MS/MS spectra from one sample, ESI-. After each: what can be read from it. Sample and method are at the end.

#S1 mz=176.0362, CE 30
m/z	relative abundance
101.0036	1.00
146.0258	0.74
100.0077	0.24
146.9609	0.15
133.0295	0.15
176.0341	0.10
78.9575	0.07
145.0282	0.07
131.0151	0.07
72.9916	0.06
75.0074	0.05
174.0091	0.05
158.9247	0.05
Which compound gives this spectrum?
Losses from the precursor: HNCO to 133.0295, C2H5NO2 to 101.0036. It comes off at 0.8 min.

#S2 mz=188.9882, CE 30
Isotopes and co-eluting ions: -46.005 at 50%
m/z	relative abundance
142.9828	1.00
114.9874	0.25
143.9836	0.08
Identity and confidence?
Losses from the precursor: CH2O2 to 142.9828, C2H2O3 to 114.9874. It comes off at 1.0 min.

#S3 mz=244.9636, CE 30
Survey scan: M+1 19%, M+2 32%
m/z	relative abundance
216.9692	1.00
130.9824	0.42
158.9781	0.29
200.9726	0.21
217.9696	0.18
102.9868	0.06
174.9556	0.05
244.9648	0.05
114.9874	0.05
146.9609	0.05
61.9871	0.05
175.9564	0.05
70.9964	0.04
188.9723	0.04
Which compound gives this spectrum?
Reads as inorganic or metal-containing ion. Confidence 0.80. It comes off at 1.0 min.

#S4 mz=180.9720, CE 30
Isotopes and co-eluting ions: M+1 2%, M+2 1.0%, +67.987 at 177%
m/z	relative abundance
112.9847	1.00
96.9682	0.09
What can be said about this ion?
Reads as inorganic or metal-containing ion. Confidence 0.65. It comes off at 1.1 min.

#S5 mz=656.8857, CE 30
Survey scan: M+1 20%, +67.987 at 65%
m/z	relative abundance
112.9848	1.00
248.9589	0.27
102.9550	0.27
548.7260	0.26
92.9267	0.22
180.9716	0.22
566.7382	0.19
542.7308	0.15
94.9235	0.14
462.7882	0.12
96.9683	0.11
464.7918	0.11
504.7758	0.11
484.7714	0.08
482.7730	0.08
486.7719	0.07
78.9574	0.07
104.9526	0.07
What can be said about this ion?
Reads as inorganic or metal-containing ion. Confidence 0.65. It comes off at 1.1 min.

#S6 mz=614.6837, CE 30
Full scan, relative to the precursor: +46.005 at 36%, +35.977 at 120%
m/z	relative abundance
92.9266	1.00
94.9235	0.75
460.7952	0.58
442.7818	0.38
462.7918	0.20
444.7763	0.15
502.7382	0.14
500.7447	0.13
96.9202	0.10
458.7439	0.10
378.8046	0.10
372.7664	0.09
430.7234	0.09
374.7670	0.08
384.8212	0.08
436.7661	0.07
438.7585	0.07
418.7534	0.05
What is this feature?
Reads as inorganic or metal-containing ion. Confidence 0.65. It comes off at 1.1 min.

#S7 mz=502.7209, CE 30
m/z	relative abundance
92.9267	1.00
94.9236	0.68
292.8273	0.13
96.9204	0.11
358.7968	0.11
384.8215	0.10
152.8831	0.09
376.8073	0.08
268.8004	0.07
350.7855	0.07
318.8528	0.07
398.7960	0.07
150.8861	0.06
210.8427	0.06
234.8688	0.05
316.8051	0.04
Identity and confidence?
Reads as inorganic or metal-containing ion. Confidence 0.80. It comes off at 1.1 min.

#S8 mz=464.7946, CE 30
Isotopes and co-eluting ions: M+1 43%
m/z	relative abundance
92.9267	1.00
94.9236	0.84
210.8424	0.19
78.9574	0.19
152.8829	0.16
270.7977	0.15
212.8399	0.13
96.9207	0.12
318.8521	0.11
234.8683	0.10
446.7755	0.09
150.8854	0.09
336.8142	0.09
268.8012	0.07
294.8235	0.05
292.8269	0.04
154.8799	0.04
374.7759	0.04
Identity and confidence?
Reads as inorganic or metal-containing ion. Confidence 0.80. It comes off at 1.1 min.

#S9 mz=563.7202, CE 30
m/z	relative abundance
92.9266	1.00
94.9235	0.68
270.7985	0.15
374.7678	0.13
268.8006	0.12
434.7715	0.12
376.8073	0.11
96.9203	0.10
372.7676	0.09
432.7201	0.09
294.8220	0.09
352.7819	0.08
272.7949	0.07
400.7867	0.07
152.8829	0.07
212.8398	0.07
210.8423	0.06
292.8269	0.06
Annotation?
Reads as inorganic or metal-containing ion. Confidence 0.65. It comes off at 1.1 min.

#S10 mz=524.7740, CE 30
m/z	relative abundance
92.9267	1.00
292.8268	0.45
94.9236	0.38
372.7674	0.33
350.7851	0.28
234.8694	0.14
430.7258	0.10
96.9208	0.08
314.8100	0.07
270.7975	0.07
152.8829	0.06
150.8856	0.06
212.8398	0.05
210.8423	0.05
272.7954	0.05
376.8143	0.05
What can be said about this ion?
Reads as inorganic or metal-containing ion. Confidence 0.80. It comes off at 1.1 min.

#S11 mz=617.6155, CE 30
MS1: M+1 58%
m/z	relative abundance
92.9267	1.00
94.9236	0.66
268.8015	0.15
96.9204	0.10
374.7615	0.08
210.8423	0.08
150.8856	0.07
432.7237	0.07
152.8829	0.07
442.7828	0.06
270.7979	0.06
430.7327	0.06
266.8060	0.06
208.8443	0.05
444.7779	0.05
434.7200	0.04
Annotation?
Reads as inorganic or metal-containing ion. Confidence 0.80. It comes off at 1.1 min.

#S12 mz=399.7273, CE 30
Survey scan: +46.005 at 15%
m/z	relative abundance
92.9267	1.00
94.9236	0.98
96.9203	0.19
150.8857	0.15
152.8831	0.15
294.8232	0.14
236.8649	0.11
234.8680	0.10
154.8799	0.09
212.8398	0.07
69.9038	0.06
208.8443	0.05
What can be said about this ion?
Reads as inorganic or metal-containing ion. Confidence 0.80. It comes off at 1.1 min.

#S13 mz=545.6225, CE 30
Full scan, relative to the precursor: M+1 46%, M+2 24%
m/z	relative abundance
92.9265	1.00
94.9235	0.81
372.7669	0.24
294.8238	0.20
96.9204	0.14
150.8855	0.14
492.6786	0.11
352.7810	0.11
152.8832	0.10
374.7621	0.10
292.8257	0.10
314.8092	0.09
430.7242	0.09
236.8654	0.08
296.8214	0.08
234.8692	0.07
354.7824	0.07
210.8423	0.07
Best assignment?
Reads as inorganic or metal-containing ion. Confidence 0.80. It comes off at 1.2 min.

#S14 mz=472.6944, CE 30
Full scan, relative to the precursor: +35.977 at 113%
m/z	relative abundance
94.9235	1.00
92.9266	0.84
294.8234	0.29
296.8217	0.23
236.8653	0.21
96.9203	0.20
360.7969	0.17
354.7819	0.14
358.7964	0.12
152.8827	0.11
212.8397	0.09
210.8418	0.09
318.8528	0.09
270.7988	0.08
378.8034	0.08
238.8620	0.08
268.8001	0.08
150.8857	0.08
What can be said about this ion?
Reads as inorganic or metal-containing ion. Confidence 0.80. It comes off at 1.2 min.

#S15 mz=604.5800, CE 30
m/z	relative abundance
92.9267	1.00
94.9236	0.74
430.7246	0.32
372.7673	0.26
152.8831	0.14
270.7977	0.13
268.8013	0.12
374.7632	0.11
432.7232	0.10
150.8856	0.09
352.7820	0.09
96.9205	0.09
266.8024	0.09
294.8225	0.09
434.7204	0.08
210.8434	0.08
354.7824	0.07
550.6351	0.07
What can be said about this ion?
Reads as inorganic or metal-containing ion. Confidence 0.80. It comes off at 1.2 min.

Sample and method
Sample origin: Homo sapiens
Acquired on: Agilent 6545 QTOF
This injection: material: breast cancer cells; extract: 80% methanol; genotype: KDM2B knockdown (shKDM2B); strain: MDA-MB-231; chromatography: Reversed phase; Agilent InfityLab Poroshell 120 SB-C18 (100 x 2.1mm, 2.7um)
Title: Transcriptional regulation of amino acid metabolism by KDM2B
